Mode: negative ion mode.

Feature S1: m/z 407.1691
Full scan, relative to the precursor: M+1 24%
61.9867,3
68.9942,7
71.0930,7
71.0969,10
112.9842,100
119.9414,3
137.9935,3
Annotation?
Composition C19H26F3O6-; not identified further. This ion alone may not settle the call. It comes off at 2122 s. Collision energy 21.5.

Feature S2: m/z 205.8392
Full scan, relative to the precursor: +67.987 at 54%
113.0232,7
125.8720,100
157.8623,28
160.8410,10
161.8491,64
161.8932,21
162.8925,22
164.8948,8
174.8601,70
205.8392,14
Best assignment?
Likely inorganic or metal-containing ion. It comes off at 2122 s. Collision energy 21.5.

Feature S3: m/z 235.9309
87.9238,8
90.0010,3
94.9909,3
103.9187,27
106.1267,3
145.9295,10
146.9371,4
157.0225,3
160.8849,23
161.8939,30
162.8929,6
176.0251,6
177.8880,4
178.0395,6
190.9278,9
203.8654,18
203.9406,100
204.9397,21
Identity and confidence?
Likely inorganic or metal-containing ion. The spectrum may be mixed. It comes off at 2122 s. Collision energy 21.5.

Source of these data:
Organism or sample type: Solanum lycopersicum
Mass spectrometer: Thermo Q Exactive Plus Orbitrap
This injection: treatment: hypoxia (48 h waterlogging); method: C30 reversed phase, negative mode; extract: isopropanol/chloroform/methanol lipid extraction; strain: Moneymaker; material: roots
Project: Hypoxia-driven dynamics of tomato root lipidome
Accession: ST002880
